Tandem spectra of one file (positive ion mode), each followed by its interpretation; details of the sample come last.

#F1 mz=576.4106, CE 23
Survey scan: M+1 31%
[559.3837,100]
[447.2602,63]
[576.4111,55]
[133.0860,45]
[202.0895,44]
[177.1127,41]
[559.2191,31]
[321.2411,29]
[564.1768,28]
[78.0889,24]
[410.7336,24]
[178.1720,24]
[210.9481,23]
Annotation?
Ion formula probably C30H58NO9+. A better scan would help confirm this. Retention time: 3.7 min.

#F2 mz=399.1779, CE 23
[399.1775,100] [C21H28NaO6+ precursor]
[199.0731,7] [C11H12NaO2+]
[299.1617,5] [C17H24NaO3+]
[101.0962,4] [C6H13O+]
[314.7051,3]
[228.9695,3]
[132.0607,3]
[98.9684,2] [CNaO4+]
[108.1150,2]
[72.9993,2]
[168.9487,2]
What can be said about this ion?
Ion formula probably C21H28NaO6+. A better scan would help confirm this. The spectrum may be mixed. Retention time: 3.7 min.

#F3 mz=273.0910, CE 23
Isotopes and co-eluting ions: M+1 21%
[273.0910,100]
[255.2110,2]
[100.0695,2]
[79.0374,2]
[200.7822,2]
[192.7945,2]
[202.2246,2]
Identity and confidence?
Ion formula probably C19H13O2+. A better scan would help confirm this. Retention time: 3.8 min.

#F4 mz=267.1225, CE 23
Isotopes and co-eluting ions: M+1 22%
[267.1226,100] [C14H19O5+ precursor]
[107.0491,18] [C7H7O+]
[83.0494,7] [C5H7O+]
[228.9592,7]
[71.0490,7] [C4H7O+]
[228.9717,7]
[101.0597,6] [C5H9O2+]
[231.9603,4]
[114.9729,4]
[195.9749,4]
What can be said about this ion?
Ion formula probably C14H19O5+. Retention time: 3.8 min.
Structure candidates for C14H18O5 [M+H]+, most likely first: 0.14 COC1CC(O)C2OC(c3ccccc3)OCC2O1 | 0.14 Methyl 4,6-O-benzylidene-3-deoxy-a-glucopyranoside, COC1OC2COC(c3ccccc3)OC2CC1O | 0.72 something else

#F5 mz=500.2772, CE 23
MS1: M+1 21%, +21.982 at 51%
[359.2584,100] [C23H35O3+]
[184.0735,38] [C5H15NO4P+]
[259.1226,28]
[193.9565,26]
[239.9617,23]
Identity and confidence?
Ion formula probably C25H43NO7P+. Retention time: 3.8 min.

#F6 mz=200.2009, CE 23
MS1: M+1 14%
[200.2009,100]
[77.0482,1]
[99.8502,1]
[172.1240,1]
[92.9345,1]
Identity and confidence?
Ion formula probably C12H26NO+. Retention time: 3.8 min.

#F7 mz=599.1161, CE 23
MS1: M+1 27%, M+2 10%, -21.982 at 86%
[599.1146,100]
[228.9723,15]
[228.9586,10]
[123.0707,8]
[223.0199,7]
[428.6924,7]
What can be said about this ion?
Reads as inorganic or metal-containing ion. Retention time: 3.8 min.

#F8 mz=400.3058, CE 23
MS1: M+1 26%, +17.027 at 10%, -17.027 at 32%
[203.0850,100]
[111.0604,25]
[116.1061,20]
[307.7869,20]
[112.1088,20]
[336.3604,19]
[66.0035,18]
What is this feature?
Ion formula probably C22H42NO5+. A better scan would help confirm this. Retention time: 3.8 min.

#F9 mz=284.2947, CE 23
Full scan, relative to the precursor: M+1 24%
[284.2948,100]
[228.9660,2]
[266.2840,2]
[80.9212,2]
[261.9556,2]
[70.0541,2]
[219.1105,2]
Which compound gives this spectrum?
Ion formula probably C18H38NO+. Retention time: 3.8 min.

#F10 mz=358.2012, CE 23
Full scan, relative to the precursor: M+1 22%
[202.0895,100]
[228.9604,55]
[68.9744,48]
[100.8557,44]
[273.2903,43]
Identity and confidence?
Ion formula probably C21H28NO4+. A better scan would help confirm this. Some main peaks are unassigned, so the spectrum may be mixed. Retention time: 3.8 min.

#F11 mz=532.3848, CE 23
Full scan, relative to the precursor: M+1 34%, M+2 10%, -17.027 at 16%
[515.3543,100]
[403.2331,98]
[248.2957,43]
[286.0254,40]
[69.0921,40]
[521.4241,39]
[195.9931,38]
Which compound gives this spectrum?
Ion formula probably C28H54NO8+. A better scan would help confirm this. Retention time: 3.8 min.

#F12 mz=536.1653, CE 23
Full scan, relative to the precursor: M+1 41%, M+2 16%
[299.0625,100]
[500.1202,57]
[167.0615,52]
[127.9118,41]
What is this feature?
Reads as siloxane background ion. A better scan would help confirm this. Retention time: 3.8 min.

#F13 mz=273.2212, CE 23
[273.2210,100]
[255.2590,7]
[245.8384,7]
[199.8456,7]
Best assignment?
The ion is C19H29O+. A better scan would help confirm this. The spectrum may be mixed. Retention time: 3.8 min.

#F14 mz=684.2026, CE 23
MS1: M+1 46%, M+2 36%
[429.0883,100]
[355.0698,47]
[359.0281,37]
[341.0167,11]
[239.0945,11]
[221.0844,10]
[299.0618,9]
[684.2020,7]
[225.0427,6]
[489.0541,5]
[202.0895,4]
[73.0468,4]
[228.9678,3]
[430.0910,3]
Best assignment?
Reads as siloxane background ion. Retention time: 3.8 min.

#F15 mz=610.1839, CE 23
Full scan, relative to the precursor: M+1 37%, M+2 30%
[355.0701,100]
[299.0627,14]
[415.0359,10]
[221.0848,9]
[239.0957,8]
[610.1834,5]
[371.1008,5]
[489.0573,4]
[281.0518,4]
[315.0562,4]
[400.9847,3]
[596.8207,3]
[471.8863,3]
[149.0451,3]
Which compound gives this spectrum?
Reads as siloxane background ion. Retention time: 3.9 min.

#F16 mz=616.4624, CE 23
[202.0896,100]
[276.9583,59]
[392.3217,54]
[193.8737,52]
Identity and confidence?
Ion formula probably C30H66NO11+. A better scan would help confirm this. Some main peaks are unassigned, so the spectrum may be mixed. Retention time: 3.9 min.

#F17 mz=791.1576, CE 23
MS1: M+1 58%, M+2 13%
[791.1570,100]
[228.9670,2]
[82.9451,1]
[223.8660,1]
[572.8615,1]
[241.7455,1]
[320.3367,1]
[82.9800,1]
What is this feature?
Ion formula probably C40H32NaO16+. Another ion of the same compound would help confirm this. Retention time: 3.9 min.

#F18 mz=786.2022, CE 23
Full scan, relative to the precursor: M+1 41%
[769.1755,100] [C40H33O16+]
[193.0496,30] [C10H9O4+]
[202.0786,5]
Which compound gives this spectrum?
[M+NH4]+ of C40H32O16; best candidate, uncertain: O=C1OCCOC(=O)c2ccc(cc2)C(=O)OCCOC(=O)c2ccc(cc2)C(=O)OCCOC(=O)c2ccc(cc2)C(=O)OCCOC(=O)c2ccc1cc2. A better scan would help confirm this. Retention time: 3.9 min.
Structure candidates for C40H32O16 [M+NH4]+, most likely first: 0.67 O=C1OCCOC(=O)c2ccc(cc2)C(=O)OCCOC(=O)c2ccc(cc2)C(=O)OCCOC(=O)c2ccc(cc2)C(=O)OCCOC(=O)c2ccc1cc2 | 0.33 something else

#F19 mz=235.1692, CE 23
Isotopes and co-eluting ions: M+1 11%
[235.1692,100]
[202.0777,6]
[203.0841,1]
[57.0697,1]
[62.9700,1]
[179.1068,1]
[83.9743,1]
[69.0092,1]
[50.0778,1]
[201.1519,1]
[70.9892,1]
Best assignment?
Ion formula probably C15H23O2+. Retention time: 3.9 min.

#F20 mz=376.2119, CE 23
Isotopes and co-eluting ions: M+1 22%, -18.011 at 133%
[202.0783,100] [C16H10+•]
[88.9782,21]
[202.0884,18]
[203.0824,18]
[70.0572,16]
[65.0666,15]
Annotation?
Ion formula probably C21H30NO5+. A better scan would help confirm this. Retention time: 3.9 min.

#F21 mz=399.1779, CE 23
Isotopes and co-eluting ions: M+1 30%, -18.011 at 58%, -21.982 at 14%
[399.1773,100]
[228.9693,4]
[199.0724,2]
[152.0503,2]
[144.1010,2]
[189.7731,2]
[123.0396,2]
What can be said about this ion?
Ion formula probably C21H28NaO6+. A better scan would help confirm this. Retention time: 3.9 min.

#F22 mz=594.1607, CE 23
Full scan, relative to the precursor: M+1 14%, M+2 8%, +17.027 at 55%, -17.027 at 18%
[202.0774,100] [C16H10+•]
[577.1342,29] [C30H25O12+]
[184.0733,26] [C9H12O4+•]
[131.0241,15]
[307.8047,15]
[91.9346,14]
[228.2793,13]
[315.9482,13]
Which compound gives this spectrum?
Ion formula probably C30H28NO12+. A better scan would help confirm this. Retention time: 3.9 min.

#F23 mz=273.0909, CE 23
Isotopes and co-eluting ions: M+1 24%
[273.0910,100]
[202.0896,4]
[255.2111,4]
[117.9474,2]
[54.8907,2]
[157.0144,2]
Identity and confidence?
Ion formula probably C19H13O2+. A better scan would help confirm this. Retention time: 3.9 min.

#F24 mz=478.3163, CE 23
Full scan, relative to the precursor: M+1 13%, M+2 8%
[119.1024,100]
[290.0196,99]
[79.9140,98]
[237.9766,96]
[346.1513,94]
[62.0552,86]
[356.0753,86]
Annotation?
Ion formula probably C27H44NO6+. A better scan would help confirm this. Some main peaks are unassigned, so the spectrum may be mixed. Retention time: 3.9 min.

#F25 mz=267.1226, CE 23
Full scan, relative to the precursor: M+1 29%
[267.1227,100] [C14H19O5+ precursor]
[83.0492,9] [C5H7O+]
[107.0492,8] [C7H7O+]
[228.9652,6]
[106.0477,4]
[103.9276,4]
What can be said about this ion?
Ion C14H19O5+, likely [M+H]+ of C14H18O5; structure open. A better scan would help confirm this. Retention time: 3.9 min.
Structure candidates for C14H18O5 [M+H]+, most likely first: 0.08 COC1CC(O)C2OC(c3ccccc3)OCC2O1 | 0.07 Methyl 4,6-O-benzylidene-3-deoxy-a-glucopyranoside, COC1OC2COC(c3ccccc3)OC2CC1O | 0.05 CC1OC2COC(c3ccccc3)OC2C(O)C1O | 0.04 O=C(CCc1ccc(O)cc1)OCC1(CO)COC1 (in silico) | 0.03 [5-(hydroxymethyl)-2-phenyl-1,3-dioxan-5-yl]methyl acetate, CC(=O)OCC1(CO)COC(c2ccccc2)OC1 (in silico) | 0.73 something else

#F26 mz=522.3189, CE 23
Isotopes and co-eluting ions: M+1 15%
[184.0734,100] [C5H15NO4P+]
[479.2168,19]
[522.3194,19] [C25H49NO8P+ precursor]
[228.9665,9]
[164.0085,9]
[381.2425,8]
[438.0958,5]
[193.0244,4]
[81.9505,4]
What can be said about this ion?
Ion formula probably C25H49NO8P+. A better scan would help confirm this. Retention time: 3.9 min.

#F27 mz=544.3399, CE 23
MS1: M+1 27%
[184.0733,100] [C5H15NO4P+]
[544.3388,13] [C28H51NO7P+ precursor]
[536.6297,4]
[345.1711,4]
[526.3331,3]
[75.0336,3]
Identity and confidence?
Ion C28H51NO7P+, likely [M+H]+ of C28H50NO7P; structure open. Retention time: 4.0 min.

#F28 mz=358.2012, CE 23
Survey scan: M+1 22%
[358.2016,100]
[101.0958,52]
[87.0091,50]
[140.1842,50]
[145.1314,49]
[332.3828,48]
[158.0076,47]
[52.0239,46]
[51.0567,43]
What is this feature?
Ion formula probably C21H28NO4+. A better scan would help confirm this. Retention time: 4.0 min.

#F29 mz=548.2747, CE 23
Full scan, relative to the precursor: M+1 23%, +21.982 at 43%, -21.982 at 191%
[505.2320,100] [C25H39NaO7P+]
[548.2739,75] [C27H44NNaO7P+ precursor]
[164.0083,28] [C2H8NNaO4P+]
[407.2553,17] [C25H36NaO3+]
[385.2740,9] [C25H37O3+]
[120.9662,5]
[506.2325,3]
[187.0809,3]
[279.8030,3]
[164.1377,3]
[311.1521,3]
Annotation?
A weak lead: LPE 22:6, C27H44NO7P, [M+Na]+. Retention time: 4.0 min.

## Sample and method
Organism: Homo sapiens
MS platform: Thermo Orbitrap Exploris 240
Strain: HFF-hTERT fibroblasts
Treatment: HCMV infection (TB40/E-GFP)
Time: 72 hours post infection
Material: cultured fibroblast cells
Sample: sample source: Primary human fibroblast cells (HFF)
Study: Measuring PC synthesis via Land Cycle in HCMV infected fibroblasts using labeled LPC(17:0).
